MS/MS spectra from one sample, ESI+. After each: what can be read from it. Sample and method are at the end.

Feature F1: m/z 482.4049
89.0598:10000
133.0860:6060
283.1746:3943 "C12H27O7+"
177.1123:1920
85.1014:1014 "C6H13+"
465.3791:862 "C25H53O7+"
239.1494:378
195.1225:351
87.0441:160
447.3495:155
151.0966:148
97.1013:143
107.0702:129
283.1432:128
ID: Ion C25H56NO7+, likely [M+NH4]+ of C25H52O7; structure open. Likely class: Organooxygen compounds. RT = 335 s.
Structure candidates for C25H52O7 [M+NH4]+, most likely first: CCCCCCCCCCCCCOCCOCCOCCOCCOCCOCCO, p=27% | CCCCCCCCCCCC(C)OCCOCCOCCOCCOCCOCCO (in silico), p=8% | something else, p=65%

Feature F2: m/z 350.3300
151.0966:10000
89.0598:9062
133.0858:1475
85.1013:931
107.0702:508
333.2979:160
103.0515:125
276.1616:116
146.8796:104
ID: By mass alone: 107.0702 C4H11O3+, 89.0598 C4H9O2+, 85.1013 C6H13+. No formula scored well. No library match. RT = 336 s

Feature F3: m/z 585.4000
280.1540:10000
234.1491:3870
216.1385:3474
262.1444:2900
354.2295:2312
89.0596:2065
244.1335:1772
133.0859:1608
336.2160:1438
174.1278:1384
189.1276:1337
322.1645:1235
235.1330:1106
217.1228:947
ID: By mass alone: 174.1278 C12H16N+, 89.0596 C4H9O2+. No formula scored well. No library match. RT = 340 s

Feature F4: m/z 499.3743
254.1387:10000 "C13H20NO4+"
236.1283:7363 "C13H18NO3+"
190.1229:2380 "C12H16NO+"
310.2005:1965 "C17H28NO4+"
208.1336:1752 "C12H18NO2+"
163.1121:920 "C11H15O+"
218.1178:735 "C13H16NO2+"
209.1171:573 "C12H17O3+"
162.1271:535 "C11H16N+"
191.1066:465 "C12H15O2+"
181.1222:413 "C11H17O2+"
107.0491:409 "C7H7O+"
366.2625:353
121.1010:323
ID: Best ion formula, uncertain: C27H51N2O6+. RT = 340 s

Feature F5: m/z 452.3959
89.0598:10000
133.0860:6904
239.1489:5371 "C10H23O6+"
85.1014:1329 "C6H13+"
177.1124:1172
151.0968:769 "C6H15O4+"
435.3696:626 "C24H51O6+"
195.1226:267
447.3443:173
149.0242:155
107.0704:149
297.3616:136
97.1013:123
314.8594:119
ID: [M+NH4]+ of C24H50O6; probably CCCCCCCCCCCCCCOCCOCCOCCOCCOCCO or a near isomer. RT = 342 s.
Structure candidates for C24H50O6 [M+NH4]+, most likely first: CCCCCCCCCCCCCCOCCOCCOCCOCCOCCO, p=74% | something else, p=26%

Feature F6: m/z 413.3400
228.1227:10000 "C11H18NO4+"
210.1124:6595 "C11H16NO3+"
182.1185:4167 "C10H16NO2+"
136.1116:2316 "C9H14N+"
164.1066:2021 "C10H14NO+"
266.1747:2010
200.1287:1988 "C10H18NO3+"
115.0753:1342 "C6H11O2+"
155.1064:1319 "C9H15O2+"
221.9119:1314
237.2366:1308
96.9415:1048
ID: Best ion formula, uncertain: C23H45N2O4+. This scan alone may not settle the call. RT = 342 s

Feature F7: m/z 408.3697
89.0598:10000
195.1229:5083 "C8H19O5+"
133.0860:4497
391.3424:2715 "C22H47O5+"
85.1014:1384 "C6H13+"
177.1124:1127
107.0704:725 "C4H11O3+"
151.0969:687 "C6H15O4+"
97.1012:306
83.0857:249
285.2785:235
87.0442:114
ID: Tentatively 2-[2-[2-(2-tetradecoxyethoxy)ethoxy]ethoxy]ethanol, CCCCCCCCCCCCCCOCCOCCOCCOCCO or a related isomer (C22H46O5, [M+NH4]+). RT = 342 s.
Structure candidates for C22H46O5 [M+NH4]+, most likely first: 2-[2-[2-(2-tetradecoxyethoxy)ethoxy]ethoxy]ethanol, CCCCCCCCCCCCCCOCCOCCOCCOCCO, p=69% | something else, p=31%

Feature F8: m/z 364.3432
89.0598:10000
151.0968:8555 "C6H15O4+"
133.0859:2942
85.1014:2017 "C6H13+"
107.0707:476 "C4H11O3+"
192.8436:342
ID: Tentatively 2-[2-(2-tetradecoxyethoxy)ethoxy]ethanol, CCCCCCCCCCCCCCOCCOCCOCCO or a related isomer (C20H42O4, [M+NH4]+). RT = 344 s.
Structure candidates for C20H42O4 [M+NH4]+, most likely first: 2-[2-(2-tetradecoxyethoxy)ethoxy]ethanol, CCCCCCCCCCCCCCOCCOCCOCCO, p=61% | something else, p=39%

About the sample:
Organism: Zea mays, Bacillus subtilis
MS platform: Q-Exactive
Preparation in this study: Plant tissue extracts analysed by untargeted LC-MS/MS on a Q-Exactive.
Sample metadata: material: root; time: time point T4
Project: Corn Time Laps II
